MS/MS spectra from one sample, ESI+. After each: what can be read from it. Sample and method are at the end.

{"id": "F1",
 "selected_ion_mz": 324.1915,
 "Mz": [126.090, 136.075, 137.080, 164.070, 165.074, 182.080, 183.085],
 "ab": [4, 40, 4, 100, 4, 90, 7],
 "ann": ["", "C8H10NO+", "", "C9H10NO2+", "", "C9H12NO3+", ""]}
Result: Best ion formula, uncertain: C16H26N3O4+. (p = 0.76). RT = 2.0 min

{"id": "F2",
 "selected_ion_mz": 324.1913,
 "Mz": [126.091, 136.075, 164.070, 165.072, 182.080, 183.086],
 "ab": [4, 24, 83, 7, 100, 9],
 "ann": ["C7H12NO+", "C8H10NO+", "C9H10NO2+", "", "C9H12NO3+", ""]}
Result: Best ion formula, uncertain: C16H26N3O4+. (p = 0.76). RT = 2.0 min

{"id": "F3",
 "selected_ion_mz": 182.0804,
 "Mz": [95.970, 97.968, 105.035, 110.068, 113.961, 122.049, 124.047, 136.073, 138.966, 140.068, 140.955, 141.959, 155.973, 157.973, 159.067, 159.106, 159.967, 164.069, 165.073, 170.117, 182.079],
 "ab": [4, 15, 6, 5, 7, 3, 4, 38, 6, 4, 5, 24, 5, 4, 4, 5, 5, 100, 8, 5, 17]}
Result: Best ion formula, uncertain: C9H12NO3+. This scan alone may not settle the call. RT = 2.0 min

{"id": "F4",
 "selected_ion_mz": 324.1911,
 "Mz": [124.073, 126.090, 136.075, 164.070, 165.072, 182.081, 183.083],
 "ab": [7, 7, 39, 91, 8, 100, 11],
 "ann": ["", "C7H12NO+", "C8H10NO+", "C9H10NO2+", "", "C9H12NO3+", ""]}
Result: Best ion formula, uncertain: C16H26N3O4+. (p = 0.76). RT = 2.0 min

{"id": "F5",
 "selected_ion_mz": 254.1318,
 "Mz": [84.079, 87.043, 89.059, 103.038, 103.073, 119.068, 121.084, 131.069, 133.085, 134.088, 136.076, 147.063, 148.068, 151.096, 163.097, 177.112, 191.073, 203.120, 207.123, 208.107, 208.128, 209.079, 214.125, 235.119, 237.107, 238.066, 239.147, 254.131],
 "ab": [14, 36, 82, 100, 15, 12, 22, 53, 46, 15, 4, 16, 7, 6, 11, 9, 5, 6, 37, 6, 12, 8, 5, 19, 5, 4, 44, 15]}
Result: Fragments with one fitting formula: 89.059 C4H9O2+. Possible markers: 89.059 (polyethylene glycol unit). No formula scored well. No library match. RT = 1.8 min

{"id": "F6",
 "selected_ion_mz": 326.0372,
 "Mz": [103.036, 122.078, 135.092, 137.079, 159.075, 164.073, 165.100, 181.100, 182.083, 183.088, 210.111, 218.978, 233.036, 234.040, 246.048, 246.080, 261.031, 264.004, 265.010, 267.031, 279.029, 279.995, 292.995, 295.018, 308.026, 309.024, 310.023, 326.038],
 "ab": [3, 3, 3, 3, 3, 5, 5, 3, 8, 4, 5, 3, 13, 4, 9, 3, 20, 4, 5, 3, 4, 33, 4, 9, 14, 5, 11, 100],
 "ann": ["", "", "", "", "", "", "", "", "", "", "", "", "C9H7N5OS+•", "", "", "C11H12N5S+ (loss of SO3)", "C10H7N5O2S+•", "", "", "", "", "C9H6N5O2S2+ (loss of C2H6O)", "", "C10H9N5O2S2+•", "C11H10N5O2S2+ (loss of H2O)", "", "", "precursor"]}
Result: Likely Urothion, CSc1c(C(O)CO)sc2nc3nc(N)[nH]c(=O)c3nc12 (C11H11N5O3S2, [M+H]+). (p = 0.72). RT = 2.1 min.
Ranked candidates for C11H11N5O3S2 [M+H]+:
- Urothion, CSc1c(C(O)CO)sc2nc3nc(N)[nH]c(=O)c3nc12 0.72
- none of these 0.28

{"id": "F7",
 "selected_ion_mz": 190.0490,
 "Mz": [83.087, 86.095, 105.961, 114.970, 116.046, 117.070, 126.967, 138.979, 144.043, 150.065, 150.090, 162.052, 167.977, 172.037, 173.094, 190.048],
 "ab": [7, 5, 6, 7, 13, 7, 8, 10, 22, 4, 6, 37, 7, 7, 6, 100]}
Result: The ion is C10H8NO3+. This scan alone may not settle the call. RT = 2.0 min

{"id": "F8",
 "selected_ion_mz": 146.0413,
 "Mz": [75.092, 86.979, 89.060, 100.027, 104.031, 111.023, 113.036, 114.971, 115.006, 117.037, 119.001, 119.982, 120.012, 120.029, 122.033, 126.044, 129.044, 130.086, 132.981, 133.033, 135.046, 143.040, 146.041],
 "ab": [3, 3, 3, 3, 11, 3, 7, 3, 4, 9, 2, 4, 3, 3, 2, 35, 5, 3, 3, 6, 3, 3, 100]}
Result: Mass differences fit C2H2O to 104.031. No formula scored well. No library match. RT = 1.9 min

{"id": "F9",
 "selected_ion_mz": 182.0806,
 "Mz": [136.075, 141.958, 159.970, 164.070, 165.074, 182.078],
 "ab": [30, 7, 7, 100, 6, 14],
 "ann": ["C8H10NO+ (loss of CH2O2)", "", "", "C9H10NO2+ (loss of H2O)", "", "precursor"]}
Result: Likely formula C9H11NO3 ([M+H]+, ion C9H12NO3+). This scan alone may not settle the call. (p = 0.76). RT = 2.0 min

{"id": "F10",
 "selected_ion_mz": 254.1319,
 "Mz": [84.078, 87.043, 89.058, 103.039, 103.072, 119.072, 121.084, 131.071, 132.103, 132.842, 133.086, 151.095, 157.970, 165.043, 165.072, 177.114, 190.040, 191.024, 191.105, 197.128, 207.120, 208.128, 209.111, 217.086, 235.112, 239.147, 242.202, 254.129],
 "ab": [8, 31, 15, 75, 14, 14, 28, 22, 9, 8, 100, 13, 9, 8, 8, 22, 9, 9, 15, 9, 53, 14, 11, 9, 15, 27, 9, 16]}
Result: Mass differences fit CH3NO to 209.111. No formula scored well. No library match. RT = 1.8 min

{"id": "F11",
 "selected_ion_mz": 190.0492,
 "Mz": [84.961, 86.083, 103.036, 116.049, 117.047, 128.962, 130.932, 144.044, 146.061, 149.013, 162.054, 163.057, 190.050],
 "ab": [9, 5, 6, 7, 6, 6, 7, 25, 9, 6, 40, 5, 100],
 "ann": ["", "", "", "C8H6N+ (loss of C2H2O3)", "", "", "", "C9H6NO+ (loss of CH2O2)", "", "", "C9H8NO2+ (loss of CO)", "", "precursor"]}
Result: Likely formula C10H7NO3 ([M+H]+, ion C10H8NO3+). This scan alone may not settle the call. (p = 0.86). RT = 1.9 min.
Ranked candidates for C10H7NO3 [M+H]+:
- Kynurenic acid, O=C(O)c1cc(=O)c2ccccc2[nH]1 0.26
- 8-hydroxy-2-quinolinecarboxylic acid, O=C(O)c1ccc2cccc(O)c2n1 0.05
- none of these 0.69

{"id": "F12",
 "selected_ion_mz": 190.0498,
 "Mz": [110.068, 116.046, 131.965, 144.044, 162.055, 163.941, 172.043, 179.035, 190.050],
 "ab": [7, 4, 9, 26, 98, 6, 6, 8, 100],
 "ann": ["", "", "", "C9H6NO+ (loss of CH2O2)", "C9H8NO2+ (loss of CO)", "", "", "", "precursor"]}
Result: Likely Kynurenic acid, O=C(O)c1cc(=O)c2ccccc2[nH]1 (C10H7NO3, [M+H]+). Likely class: Quinolines and derivatives. (p = 0.76). RT = 1.9 min.
Ranked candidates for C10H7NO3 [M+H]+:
- Kynurenic acid, O=C(O)c1cc(=O)c2ccccc2[nH]1 0.76
- 8-hydroxy-2-quinolinecarboxylic acid, O=C(O)c1ccc2cccc(O)c2n1 0.05
- none of these 0.19

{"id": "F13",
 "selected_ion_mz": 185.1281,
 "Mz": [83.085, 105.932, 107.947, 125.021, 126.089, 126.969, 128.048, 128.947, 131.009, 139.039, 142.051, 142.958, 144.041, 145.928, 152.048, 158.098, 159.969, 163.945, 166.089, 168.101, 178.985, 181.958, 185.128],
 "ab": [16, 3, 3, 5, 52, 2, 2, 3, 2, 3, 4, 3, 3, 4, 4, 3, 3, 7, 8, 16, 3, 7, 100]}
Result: Likely formula C9H16N2O2 ([M+H]+, ion C9H17N2O2+). RT = 2.1 min

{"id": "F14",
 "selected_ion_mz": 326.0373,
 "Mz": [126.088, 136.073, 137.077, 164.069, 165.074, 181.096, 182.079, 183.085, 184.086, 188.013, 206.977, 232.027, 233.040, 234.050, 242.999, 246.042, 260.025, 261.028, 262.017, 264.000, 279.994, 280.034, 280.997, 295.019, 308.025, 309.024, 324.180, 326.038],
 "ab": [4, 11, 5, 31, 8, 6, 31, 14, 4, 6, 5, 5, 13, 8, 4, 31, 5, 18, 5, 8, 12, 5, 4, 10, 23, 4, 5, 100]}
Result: Likely Urothion, CSc1c(C(O)CO)sc2nc3nc(N)[nH]c(=O)c3nc12 (C11H11N5O3S2, [M+H]+). RT = 2.1 min

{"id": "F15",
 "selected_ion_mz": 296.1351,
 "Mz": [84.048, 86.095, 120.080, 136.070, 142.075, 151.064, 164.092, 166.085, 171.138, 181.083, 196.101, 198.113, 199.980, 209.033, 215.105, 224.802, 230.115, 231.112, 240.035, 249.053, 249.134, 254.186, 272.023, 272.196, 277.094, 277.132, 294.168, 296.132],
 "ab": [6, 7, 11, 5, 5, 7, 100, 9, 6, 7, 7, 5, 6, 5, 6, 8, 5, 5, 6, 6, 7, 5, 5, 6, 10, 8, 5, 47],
 "ann": ["", "C5H12N+", "C8H10N+", "C3H10N3O3+", "", "", "", "C9H12NO2+", "", "", "", "", "", "", "", "", "", "", "", "", "", "", "", "", "", "", "", "precursor"]}
Result: [M+H]+ of C12H17N5O4; a weak lead is N6,N6-Dimethyladenosine, CN(C)c1ncnc2c1ncn2C1OC(CO)C(O)C1O or something close to it. Likely class: Purine nucleosides. (p = 0.56). RT = 1.9 min.
Ranked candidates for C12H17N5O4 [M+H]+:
- N6,N6-Dimethyladenosine, CN(C)c1ncnc2c1ncn2C1OC(CO)C(O)C1O 0.35
- n6-ethyladenosine, CCNc1ncnc2c1ncn2C1OC(CO)C(O)C1O 0.05
- none of these 0.60

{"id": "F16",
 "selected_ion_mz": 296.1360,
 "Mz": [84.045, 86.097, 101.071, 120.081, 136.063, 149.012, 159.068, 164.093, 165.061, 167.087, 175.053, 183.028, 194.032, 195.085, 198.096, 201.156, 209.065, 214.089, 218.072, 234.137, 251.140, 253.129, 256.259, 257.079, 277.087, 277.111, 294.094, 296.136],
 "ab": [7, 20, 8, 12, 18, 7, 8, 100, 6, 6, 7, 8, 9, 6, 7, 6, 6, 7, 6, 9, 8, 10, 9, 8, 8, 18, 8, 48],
 "ann": ["C4H6NO+", "C5H12N+", "C4H9N2O+", "C8H10N+", "C7H8N2O+•", "", "", "C9H12N2O+•", "", "", "", "", "", "", "", "", "C8H9N4O3+ (loss of C4H9NO)", "", "", "", "", "C11H17N4O3+ (loss of HNCO)", "", "", "", "", "", "precursor"]}
Result: [M+H]+ of C12H17N5O4; a weak lead is n6-ethyladenosine, CCNc1ncnc2c1ncn2C1OC(CO)C(O)C1O or something close to it. This scan alone may not settle the call. (p = 0.69). RT = 1.9 min.
Ranked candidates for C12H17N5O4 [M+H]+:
- N6,N6-Dimethyladenosine, CN(C)c1ncnc2c1ncn2C1OC(CO)C(O)C1O 0.19
- n6-ethyladenosine, CCNc1ncnc2c1ncn2C1OC(CO)C(O)C1O 0.05
- CCn1cnc2c(ncn2C2OC(CO)C(O)C2O)c1=N 0.03
- none of these 0.73

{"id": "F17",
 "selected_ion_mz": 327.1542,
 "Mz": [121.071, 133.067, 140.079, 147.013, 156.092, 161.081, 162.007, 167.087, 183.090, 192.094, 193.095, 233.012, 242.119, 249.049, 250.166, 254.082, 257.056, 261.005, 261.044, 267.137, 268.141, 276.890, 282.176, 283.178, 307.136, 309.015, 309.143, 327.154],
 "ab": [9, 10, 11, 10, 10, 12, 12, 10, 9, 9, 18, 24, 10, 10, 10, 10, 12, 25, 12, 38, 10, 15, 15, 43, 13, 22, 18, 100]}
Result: Mass differences fit H2O to 309.143. No formula scored well. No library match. RT = 2.2 min

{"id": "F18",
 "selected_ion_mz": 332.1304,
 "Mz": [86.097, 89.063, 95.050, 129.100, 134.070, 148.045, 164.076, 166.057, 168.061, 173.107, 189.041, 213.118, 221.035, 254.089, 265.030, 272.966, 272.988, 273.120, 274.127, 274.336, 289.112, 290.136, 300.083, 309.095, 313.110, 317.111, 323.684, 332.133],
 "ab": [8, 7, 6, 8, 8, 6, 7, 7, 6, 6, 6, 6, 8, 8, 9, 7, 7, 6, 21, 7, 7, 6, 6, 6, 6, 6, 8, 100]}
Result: Fragments with one fitting formula: 86.097 C5H12N+. Possible markers: 86.097 (leucine or isoleucine immonium). No formula scored well. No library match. RT = 2.1 min

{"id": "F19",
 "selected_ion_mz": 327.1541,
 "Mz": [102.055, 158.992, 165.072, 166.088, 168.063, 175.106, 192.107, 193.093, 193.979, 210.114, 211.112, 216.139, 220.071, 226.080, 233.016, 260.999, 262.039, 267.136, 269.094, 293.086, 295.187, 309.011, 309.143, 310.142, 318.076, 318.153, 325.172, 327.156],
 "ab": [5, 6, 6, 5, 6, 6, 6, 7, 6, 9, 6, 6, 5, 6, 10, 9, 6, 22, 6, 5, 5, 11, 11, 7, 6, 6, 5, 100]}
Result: Mass differences fit H2O to 309.143. No formula scored well. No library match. RT = 2.1 min

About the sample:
Species: Homo sapiens
MS platform: maXis impact HD
Sample: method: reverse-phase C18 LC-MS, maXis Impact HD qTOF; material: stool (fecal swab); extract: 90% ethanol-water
Study: American Gut Phase 1 - Metabolomics
Accession: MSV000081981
